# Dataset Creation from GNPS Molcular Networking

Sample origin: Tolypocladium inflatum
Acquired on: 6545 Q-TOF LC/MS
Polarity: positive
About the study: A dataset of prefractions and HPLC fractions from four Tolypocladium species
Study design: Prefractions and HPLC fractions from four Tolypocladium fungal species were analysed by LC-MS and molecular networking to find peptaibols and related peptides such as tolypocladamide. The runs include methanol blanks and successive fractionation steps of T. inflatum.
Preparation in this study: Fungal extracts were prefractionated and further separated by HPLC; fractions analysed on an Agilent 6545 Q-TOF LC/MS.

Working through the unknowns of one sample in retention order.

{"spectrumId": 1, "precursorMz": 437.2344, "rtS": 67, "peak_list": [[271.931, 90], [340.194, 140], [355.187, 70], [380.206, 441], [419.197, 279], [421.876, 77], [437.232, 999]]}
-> Best ion formula, uncertain: C18H38NaO10+. Another ion of the same compound would help confirm this.

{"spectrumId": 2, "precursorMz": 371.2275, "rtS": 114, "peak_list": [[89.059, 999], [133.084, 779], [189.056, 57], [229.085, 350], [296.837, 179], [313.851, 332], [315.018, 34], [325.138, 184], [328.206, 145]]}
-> Best ion formula, uncertain: C16H35O9+. Another ion of the same compound would help confirm this. Some main peaks are unassigned, so the spectrum may be mixed.

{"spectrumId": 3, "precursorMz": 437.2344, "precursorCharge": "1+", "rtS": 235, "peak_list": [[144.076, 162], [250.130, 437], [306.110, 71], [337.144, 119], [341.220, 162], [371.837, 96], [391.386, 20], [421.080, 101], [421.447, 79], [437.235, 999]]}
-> Best ion formula, uncertain: C18H38NaO10+. Another ion of the same compound would help confirm this.

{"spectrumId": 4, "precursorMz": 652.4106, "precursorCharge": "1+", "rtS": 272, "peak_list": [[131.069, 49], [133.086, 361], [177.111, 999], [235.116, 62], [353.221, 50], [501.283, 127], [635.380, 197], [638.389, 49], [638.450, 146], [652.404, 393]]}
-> [M+NH4]+ of C28H58O15, probably HO-PEG14-OH, OCCOCCOCCOCCOCCOCCOCCOCCOCCOCCOCCOCCOCCOCCO.
Possible structures for C28H58O15 [M+NH4]+ (probability): HO-PEG14-OH, OCCOCCOCCOCCOCCOCCOCCOCCOCCOCCOCCOCCOCCOCCO: 0.83 | not listed: 0.17
Assigned peaks: 652.404 C28H62NO15+ (precursor) | 635.380 C28H59O15+ loss of NH3 | 177.111 C8H17O4+ (*CCOCCOCCOCCO) | 133.086 C6H13O3+ (*CCOCCOCCO)

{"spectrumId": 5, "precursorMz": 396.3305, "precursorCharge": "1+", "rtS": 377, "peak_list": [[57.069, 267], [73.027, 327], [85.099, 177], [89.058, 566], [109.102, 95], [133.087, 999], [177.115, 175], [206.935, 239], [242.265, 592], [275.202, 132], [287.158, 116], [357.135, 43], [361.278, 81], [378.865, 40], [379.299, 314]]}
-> Best ion formula, uncertain: C20H46NO6+. A better scan would help confirm this.

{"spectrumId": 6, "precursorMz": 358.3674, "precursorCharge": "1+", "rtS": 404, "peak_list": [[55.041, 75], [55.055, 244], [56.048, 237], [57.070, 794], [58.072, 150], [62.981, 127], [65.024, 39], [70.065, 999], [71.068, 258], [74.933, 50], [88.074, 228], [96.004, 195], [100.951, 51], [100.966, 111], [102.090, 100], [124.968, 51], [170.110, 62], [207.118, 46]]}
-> C22H48NO2+; most likely C22H47NO2 as [M+H]+. No structure assigned. A better scan would help confirm this.
Possible structures for C22H47NO2 [M+H]+ (probability): Stearyldiethanolamine, CCCCCCCCCCCCCCCCCCN(CCO)CCO: 0.17 | CC(CCOCCNCCOCCC(C)CC(C)(C)C)CC(C)(C)C: 0.03 | not listed: 0.80
Assigned peaks: 70.065 C4H8N+ | 57.070 C4H9+

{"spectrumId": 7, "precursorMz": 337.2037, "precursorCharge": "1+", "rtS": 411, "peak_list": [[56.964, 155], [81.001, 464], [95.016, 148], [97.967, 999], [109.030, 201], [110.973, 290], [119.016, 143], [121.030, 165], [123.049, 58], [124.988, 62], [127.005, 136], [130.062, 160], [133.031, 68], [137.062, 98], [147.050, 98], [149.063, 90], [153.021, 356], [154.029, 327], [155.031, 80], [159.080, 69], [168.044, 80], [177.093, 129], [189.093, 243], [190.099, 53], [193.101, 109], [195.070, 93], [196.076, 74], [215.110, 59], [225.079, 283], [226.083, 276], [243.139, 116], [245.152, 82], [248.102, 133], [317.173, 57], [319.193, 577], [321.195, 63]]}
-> Candidate ion formulas, none certain: C16H33O5S+ (score 0.12, explains 57%). Neutral losses: H2O to 319.193.

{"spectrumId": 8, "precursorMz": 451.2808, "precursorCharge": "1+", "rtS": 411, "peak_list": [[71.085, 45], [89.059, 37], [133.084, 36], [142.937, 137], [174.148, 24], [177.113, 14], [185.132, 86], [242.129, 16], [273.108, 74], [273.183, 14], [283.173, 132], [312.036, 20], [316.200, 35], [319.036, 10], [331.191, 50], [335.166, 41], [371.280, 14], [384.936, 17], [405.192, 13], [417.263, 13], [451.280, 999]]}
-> By mass alone: 89.059 C4H9O2+, 71.085 C5H11+. Possible markers: 89.059 (polyethylene glycol unit).
